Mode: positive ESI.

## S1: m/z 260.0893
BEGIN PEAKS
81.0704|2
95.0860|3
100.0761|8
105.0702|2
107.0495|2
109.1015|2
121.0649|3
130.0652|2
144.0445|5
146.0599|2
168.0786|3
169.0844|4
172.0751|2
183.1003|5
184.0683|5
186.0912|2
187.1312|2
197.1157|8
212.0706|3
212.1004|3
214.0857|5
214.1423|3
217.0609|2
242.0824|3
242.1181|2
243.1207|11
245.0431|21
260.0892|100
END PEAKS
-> Ion formula probably C12H15NNaO4+. This ion alone may not settle the call. Retention time: 8.6 min.

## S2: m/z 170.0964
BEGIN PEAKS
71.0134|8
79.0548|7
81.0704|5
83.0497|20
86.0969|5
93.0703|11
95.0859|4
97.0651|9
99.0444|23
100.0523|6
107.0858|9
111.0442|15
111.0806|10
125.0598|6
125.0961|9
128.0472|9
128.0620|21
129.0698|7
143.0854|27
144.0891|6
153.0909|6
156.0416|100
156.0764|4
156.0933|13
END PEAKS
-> Ion formula probably C12H12N+. May be an in-source fragment. Much of the strong signal is not assigned to this ion. Retention time: 8.7 min.

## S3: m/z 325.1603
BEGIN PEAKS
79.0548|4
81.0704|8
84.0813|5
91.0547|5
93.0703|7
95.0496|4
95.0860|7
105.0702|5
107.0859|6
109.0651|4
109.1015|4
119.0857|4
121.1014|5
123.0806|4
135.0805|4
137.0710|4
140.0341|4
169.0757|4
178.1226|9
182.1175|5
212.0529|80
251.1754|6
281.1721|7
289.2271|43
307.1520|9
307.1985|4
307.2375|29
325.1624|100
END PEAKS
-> Small ions: 121.1014 C9H13+, 119.0857 C9H11+, 109.1015 C8H13+, 109.0651 C7H9O+, 107.0859 C8H11+, 105.0702 C8H9+, 95.0860 C7H11+, 93.0703 C7H9+, 91.0547 C7H7+, 84.0813 C5H10N+, 81.0704 C6H9+, 79.0548 C6H7+. Retention time: 8.9 min.

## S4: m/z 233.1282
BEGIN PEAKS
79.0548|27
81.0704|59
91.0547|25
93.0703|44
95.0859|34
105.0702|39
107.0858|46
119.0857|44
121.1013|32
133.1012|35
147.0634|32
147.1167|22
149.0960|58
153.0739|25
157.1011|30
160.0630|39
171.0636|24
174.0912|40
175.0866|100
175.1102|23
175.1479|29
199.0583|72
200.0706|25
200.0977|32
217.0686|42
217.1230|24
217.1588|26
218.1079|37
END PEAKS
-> Ion formula probably C13H17N2O2+. Estimated probability 0.57. Retention time: 8.6 min.
Assigned peaks: m/z 175.0866 C10H11N2O+ (C3H6O lost); m/z 174.0912 C11H12NO+ (C2H5NO lost); m/z 160.0630 C9H8N2O+•; m/z 157.1011 C12H13+ (CH4N2O2 lost); m/z 149.0960 C10H13O+ (C3H4N2O lost); m/z 147.1167 C11H15+ (C2H2N2O2 lost); m/z 133.1012 C10H13+; m/z 121.1013 C9H13+; m/z 119.0857 C9H11+; m/z 107.0858 C8H11+; m/z 105.0702 C8H9+; m/z 95.0859 C7H11+; m/z 93.0703 C7H9+; m/z 91.0547 C7H7+; m/z 81.0704 C6H9+; m/z 79.0548 C6H7+

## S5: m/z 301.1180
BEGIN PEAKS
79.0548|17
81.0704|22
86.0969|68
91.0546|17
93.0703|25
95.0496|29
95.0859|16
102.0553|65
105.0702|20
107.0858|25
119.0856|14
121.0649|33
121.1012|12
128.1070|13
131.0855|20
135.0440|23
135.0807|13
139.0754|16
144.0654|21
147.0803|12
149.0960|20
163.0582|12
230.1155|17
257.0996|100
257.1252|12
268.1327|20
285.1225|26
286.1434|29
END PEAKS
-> C16H17N2O4+; most likely C16H16N2O4 as [M+H]+. No structure assigned. A better scan would help confirm this. Estimated probability 0.84. Retention time: 8.8 min.
Assigned peaks: m/z 149.0960 C10H13O+; m/z 147.0803 C10H11O+; m/z 144.0654 C6H10NO3+; m/z 139.0754 C8H11O2+; m/z 135.0807 C9H11O+; m/z 135.0440 C8H7O2+; m/z 131.0855 C10H11+; m/z 121.1012 C9H13+; m/z 121.0649 C8H9O+; m/z 119.0856 C9H11+; m/z 107.0858 C8H11+; m/z 105.0702 C8H9+; m/z 102.0553 C4H8NO2+; m/z 95.0859 C7H11+; m/z 95.0496 C6H7O+; m/z 93.0703 C7H9+; m/z 91.0546 C7H7+; m/z 81.0704 C6H9+; m/z 79.0548 C6H7+
Structure candidates for C16H16N2O4 [M+H]+, most likely first: C=CC1=C(C)C(=CC2=NC(=O)C(CCC(=O)O)=C2C)NC1=O 14%; none of these 86%

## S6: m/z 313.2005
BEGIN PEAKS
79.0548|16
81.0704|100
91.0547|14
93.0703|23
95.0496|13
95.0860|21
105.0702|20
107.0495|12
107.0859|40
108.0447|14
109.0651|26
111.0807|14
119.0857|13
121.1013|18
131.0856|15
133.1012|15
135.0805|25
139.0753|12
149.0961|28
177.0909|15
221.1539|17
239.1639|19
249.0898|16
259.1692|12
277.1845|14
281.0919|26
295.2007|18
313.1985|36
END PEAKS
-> Ion formula probably C17H29O5+. Estimated probability 0.78. Retention time: 8.8 min.
Assigned peaks: m/z 313.1985 C17H29O5+ (precursor); m/z 259.1692 C17H23O2+ (3 H2O lost); m/z 239.1639 C14H23O3+ (C3H6O2 lost); m/z 221.1539 C14H21O2+ (C3H8O3 lost); m/z 149.0961 C10H13O+; m/z 139.0753 C8H11O2+; m/z 135.0805 C9H11O+; m/z 133.1012 C10H13+; m/z 131.0856 C10H11+; m/z 121.1013 C9H13+; m/z 119.0857 C9H11+; m/z 111.0807 C7H11O+; m/z 109.0651 C7H9O+; m/z 107.0859 C8H11+; m/z 107.0495 C7H7O+; m/z 105.0702 C8H9+; m/z 95.0860 C7H11+; m/z 95.0496 C6H7O+; m/z 93.0703 C7H9+; m/z 91.0547 C7H7+; m/z 81.0704 C6H9+; m/z 79.0548 C6H7+

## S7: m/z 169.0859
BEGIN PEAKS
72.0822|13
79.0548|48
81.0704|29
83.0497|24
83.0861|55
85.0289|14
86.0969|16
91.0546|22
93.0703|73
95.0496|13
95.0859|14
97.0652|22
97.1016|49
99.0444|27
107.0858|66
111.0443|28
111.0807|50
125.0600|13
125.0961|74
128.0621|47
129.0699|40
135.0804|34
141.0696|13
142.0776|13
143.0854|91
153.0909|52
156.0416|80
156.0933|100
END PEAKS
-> Precursor loses CO2 to 125.0961, C2H2O3 to 95.0859, C3H2O3 to 83.0861. Small ions: 135.0804 C9H11O+, 125.0961 C8H13O+, 125.0600 C7H9O2+, 111.0807 C7H11O+, 111.0443 C6H7O2+, 107.0858 C8H11+, 99.0444 C5H7O2+, 97.1016 C7H13+, 97.0652 C6H9O+, 95.0859 C7H11+, 95.0496 C6H7O+, 93.0703 C7H9+, 91.0546 C7H7+, 85.0289 C4H5O2+, 83.0861 C6H11+, 83.0497 C5H7O+, 81.0704 C6H9+, 79.0548 C6H7+. Possible markers: 91.0546 (benzyl or tropylium). Retention time: 8.8 min.

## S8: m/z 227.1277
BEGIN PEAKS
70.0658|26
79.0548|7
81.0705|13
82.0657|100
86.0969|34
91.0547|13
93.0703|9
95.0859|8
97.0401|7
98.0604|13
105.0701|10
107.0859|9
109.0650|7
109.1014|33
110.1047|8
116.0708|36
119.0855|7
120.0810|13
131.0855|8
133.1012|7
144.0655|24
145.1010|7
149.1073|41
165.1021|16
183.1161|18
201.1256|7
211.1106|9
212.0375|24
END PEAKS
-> Precursor loses C6H10O4 to 81.0705. Small ions: 165.1021 C9H13N2O+, 149.1073 C9H13N2+, 133.1012 C10H13+, 120.0810 C8H10N+, 119.0855 C9H11+, 109.1014 C8H13+, 109.0650 C7H9O+, 107.0859 C8H11+, 105.0701 C8H9+, 95.0859 C7H11+, 93.0703 C7H9+, 91.0547 C7H7+, 86.0969 C5H12N+, 82.0657 C5H8N+, 81.0705 C6H9+, 79.0548 C6H7+. Retention time: 8.8 min.

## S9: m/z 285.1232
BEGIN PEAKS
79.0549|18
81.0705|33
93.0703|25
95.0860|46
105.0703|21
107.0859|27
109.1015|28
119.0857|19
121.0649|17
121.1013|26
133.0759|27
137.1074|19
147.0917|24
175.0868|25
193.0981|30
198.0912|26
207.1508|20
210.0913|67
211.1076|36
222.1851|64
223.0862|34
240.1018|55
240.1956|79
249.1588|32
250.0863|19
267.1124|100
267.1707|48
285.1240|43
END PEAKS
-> Ion formula probably C16H17N2O3+. Estimated probability 0.59. Retention time: 8.6 min.
Assigned peaks: m/z 285.1240 C16H17N2O3+ (precursor); m/z 267.1124 C16H15N2O2+ (H2O lost); m/z 250.0863 C16H12NO2+ (H2O + NH3 lost); m/z 240.1018 C15H14NO2+ (CH3NO lost); m/z 223.0862 C14H11N2O+ (C2H6O2 lost); m/z 210.0913 C14H12NO+ (C2H5NO2 lost); m/z 198.0912 C13H12NO+ (C3H5NO2 lost); m/z 193.0981 C10H13N2O2+ (C6H4O lost); m/z 175.0868 C10H11N2O+; m/z 147.0917 C9H11N2+; m/z 137.1074 C8H13N2+; m/z 133.0759 C8H9N2+; m/z 121.1013 C9H13+; m/z 121.0649 C8H9O+; m/z 119.0857 C9H11+; m/z 109.1015 C8H13+; m/z 107.0859 C8H11+; m/z 105.0703 C8H9+; m/z 95.0860 C7H11+; m/z 93.0703 C7H9+; m/z 81.0705 C6H9+; m/z 79.0549 C6H7+

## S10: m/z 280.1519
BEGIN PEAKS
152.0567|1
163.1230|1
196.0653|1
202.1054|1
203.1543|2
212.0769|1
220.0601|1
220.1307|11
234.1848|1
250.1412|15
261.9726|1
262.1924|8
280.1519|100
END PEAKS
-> Ion formula probably C13H23NNaO4+. Estimated probability 0.52. Retention time: 8.6 min.
Assigned peaks: m/z 280.1519 C13H23NNaO4+ (precursor); m/z 250.1412 C12H21NNaO3+ (CH2O lost); m/z 220.1307 C11H19NNaO2+ (C2H4O2 lost); m/z 202.1054 C7H17NNaO4+ (C6H6 lost)

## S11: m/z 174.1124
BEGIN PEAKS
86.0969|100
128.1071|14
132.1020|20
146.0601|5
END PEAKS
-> Tentatively N-acetyl-l-leucine, CC(=O)NC(CC(C)C)C(=O)O or a related isomer (C8H15NO3, [M+H]+). Estimated probability 0.62. Retention time: 8.8 min.
Assigned peaks: m/z 132.1020 C6H14NO2+ (C2H2O lost); m/z 128.1071 C7H14NO+ (CH2O2 lost); m/z 86.0969 C5H12N+ (C3H4O3 lost)
Structure candidates for C8H15NO3 [M+H]+, most likely first: N-acetyl-l-leucine, CC(=O)NC(CC(C)C)C(=O)O 62%; N-Acetyl-allo-isoleucine, CCC(C)C(NC(C)=O)C(=O)O 6%; N-acetyl-d-norleucine, CCCCC(NC(C)=O)C(=O)O 6%; none of these 26%

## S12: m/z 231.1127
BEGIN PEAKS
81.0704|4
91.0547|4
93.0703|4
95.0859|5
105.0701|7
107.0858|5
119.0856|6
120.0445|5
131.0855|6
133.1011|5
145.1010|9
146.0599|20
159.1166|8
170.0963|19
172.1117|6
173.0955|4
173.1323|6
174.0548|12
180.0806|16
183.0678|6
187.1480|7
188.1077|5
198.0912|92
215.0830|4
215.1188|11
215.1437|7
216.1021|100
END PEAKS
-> C13H15N2O2+; most likely C13H14N2O2 as [M+H]+. No structure assigned. Retention time: 8.7 min.

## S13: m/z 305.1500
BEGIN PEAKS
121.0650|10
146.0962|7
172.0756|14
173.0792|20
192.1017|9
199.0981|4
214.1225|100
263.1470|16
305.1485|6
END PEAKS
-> Ranked ion formulas (unconfirmed): C16H21N2O4+ 0.80. The first would be C16H20N2O4 as [M+H]+. Assuming C16H21N2O4+: main product ions: 214.1225 C14H16NO+, 192.1017 C11H14NO2+, 172.0756 C11H10NO+, 146.0962 C10H12N+, 121.0650 C8H9O+. Retention time: 8.8 min.

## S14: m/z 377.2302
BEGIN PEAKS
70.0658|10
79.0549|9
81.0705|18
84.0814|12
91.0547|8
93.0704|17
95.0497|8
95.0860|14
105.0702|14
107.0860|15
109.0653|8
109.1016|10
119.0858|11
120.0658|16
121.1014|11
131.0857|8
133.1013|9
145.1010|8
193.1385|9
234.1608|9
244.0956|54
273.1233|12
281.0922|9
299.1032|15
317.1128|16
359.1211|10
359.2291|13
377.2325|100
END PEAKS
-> Small ions: 145.1010 C11H13+, 133.1013 C10H13+, 131.0857 C10H11+, 121.1014 C9H13+, 120.0658 C4H10NO3+, 119.0858 C9H11+, 109.1016 C8H13+, 109.0653 C7H9O+, 107.0860 C8H11+, 105.0702 C8H9+, 95.0860 C7H11+, 95.0497 C6H7O+, 93.0704 C7H9+, 91.0547 C7H7+, 84.0814 C5H10N+, 81.0705 C6H9+, 79.0549 C6H7+. Possible markers: 91.0547 (benzyl or tropylium), 84.0814 (lysine or pipecolate immonium). Retention time: 8.7 min.

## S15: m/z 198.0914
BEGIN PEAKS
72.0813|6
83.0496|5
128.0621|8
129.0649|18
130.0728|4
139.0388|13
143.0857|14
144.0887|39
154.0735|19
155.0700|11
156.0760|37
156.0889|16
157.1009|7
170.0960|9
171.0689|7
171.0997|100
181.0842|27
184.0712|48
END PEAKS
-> Small ions: 170.0960 C12H12N+, 143.0857 C11H11+, 83.0496 C5H7O+, 72.0813 C4H10N+. Retention time: 8.7 min.

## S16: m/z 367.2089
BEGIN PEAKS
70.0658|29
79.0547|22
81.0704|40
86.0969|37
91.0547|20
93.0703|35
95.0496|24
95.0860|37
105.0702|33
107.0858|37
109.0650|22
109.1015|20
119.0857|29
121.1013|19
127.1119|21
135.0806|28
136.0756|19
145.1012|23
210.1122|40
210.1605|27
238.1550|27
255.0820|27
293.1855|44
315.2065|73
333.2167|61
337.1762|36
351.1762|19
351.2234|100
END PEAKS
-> Small ions: 145.1012 C11H13+, 136.0756 C8H10NO+, 135.0806 C9H11O+, 127.1119 C8H15O+, 121.1013 C9H13+, 119.0857 C9H11+, 109.1015 C8H13+, 109.0650 C7H9O+, 107.0858 C8H11+, 105.0702 C8H9+, 95.0860 C7H11+, 95.0496 C6H7O+, 93.0703 C7H9+, 91.0547 C7H7+, 86.0969 C5H12N+, 81.0704 C6H9+, 79.0547 C6H7+, 70.0658 C4H8N+. Possible markers: 136.0756 (tyrosine immonium), 91.0547 (benzyl or tropylium), 86.0969 (leucine or isoleucine immonium). Retention time: 8.7 min.

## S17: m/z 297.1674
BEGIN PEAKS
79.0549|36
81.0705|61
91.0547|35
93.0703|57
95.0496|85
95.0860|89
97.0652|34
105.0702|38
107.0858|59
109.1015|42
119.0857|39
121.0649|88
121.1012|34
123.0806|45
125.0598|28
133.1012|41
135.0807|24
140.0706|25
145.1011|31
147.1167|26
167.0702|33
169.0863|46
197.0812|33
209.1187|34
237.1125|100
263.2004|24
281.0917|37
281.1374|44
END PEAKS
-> Small ions: 147.1167 C11H15+, 145.1011 C11H13+, 133.1012 C10H13+, 121.1012 C9H13+, 119.0857 C9H11+, 109.1015 C8H13+, 107.0858 C8H11+, 105.0702 C8H9+, 97.0652 C6H9O+, 95.0860 C7H11+, 95.0496 C6H7O+, 93.0703 C7H9+, 91.0547 C7H7+, 81.0705 C6H9+, 79.0549 C6H7+. Possible markers: 91.0547 (benzyl or tropylium). Retention time: 8.7 min.

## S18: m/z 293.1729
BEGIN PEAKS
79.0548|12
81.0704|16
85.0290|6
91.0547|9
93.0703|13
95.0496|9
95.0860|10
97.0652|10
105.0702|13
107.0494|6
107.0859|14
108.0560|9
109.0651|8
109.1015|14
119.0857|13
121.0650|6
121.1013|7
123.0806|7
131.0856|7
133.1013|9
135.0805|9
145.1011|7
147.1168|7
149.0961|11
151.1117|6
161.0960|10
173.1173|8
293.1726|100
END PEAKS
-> Small ions: 173.1173 C9H17O3+, 151.1117 C10H15O+, 149.0961 C10H13O+, 147.1168 C11H15+, 145.1011 C11H13+, 135.0805 C9H11O+, 133.1013 C10H13+, 131.0856 C10H11+, 123.0806 C8H11O+, 121.1013 C9H13+, 109.1015 C8H13+, 109.0651 C7H9O+, 108.0560 C5H6N3+, 107.0859 C8H11+, 97.0652 C6H9O+, 95.0860 C7H11+, 95.0496 C6H7O+, 93.0703 C7H9+, 91.0547 C7H7+, 85.0290 C4H5O2+, 81.0704 C6H9+, 79.0548 C6H7+. Possible markers: 91.0547 (benzyl or tropylium). Retention time: 8.7 min.

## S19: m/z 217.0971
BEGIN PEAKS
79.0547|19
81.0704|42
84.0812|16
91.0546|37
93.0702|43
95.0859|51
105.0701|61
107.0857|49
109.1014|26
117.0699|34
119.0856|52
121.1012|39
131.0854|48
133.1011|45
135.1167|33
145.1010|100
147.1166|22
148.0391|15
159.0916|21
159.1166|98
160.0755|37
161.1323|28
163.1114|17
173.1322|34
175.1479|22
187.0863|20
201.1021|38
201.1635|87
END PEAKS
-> C12H13N2O2+; most likely C12H12N2O2 as [M+H]+. No structure assigned. A better scan would help confirm this. Estimated probability 0.91. Retention time: 8.9 min.
Assigned peaks: m/z 187.0863 C11H11N2O+ (CH2O lost); m/z 160.0755 C10H10NO+ (C2H3NO lost); m/z 159.0916 C10H11N2+ (C2H2O2 lost); m/z 148.0391 C8H6NO2+ (C4H7N lost); m/z 145.1010 C11H13+ (CN2O2 lost); m/z 133.1011 C10H13+ (C2N2O2 lost); m/z 131.0854 C10H11+ (C2H2N2O2 lost); m/z 121.1012 C9H13+ (C3N2O2 lost); m/z 119.0856 C9H11+ (C3H2N2O2 lost); m/z 117.0699 C9H9+; m/z 107.0857 C8H11+; m/z 105.0701 C8H9+; m/z 93.0702 C7H9+; m/z 91.0546 C7H7+; m/z 81.0704 C6H9+; m/z 79.0547 C6H7+
Structure candidates for C12H12N2O2 [M+H]+, most likely first: N-Acetyl-beta-oxotryptamine, CC(=O)NCC(=O)c1c[nH]c2ccccc12 24%; none of these 76%

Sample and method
Species named by the depositors: Streptomyces
Instrument: Q Exactive
Study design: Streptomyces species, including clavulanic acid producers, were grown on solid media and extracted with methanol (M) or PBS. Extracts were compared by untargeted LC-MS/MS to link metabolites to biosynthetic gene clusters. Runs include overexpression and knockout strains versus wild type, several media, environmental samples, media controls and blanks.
Genotype: wild type
Medium: MYM
Extract: methanol
Dataset: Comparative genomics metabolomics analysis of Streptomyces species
Tags: Clavulanic acid, Streptomyces, Microbial metabolomics
MassIVE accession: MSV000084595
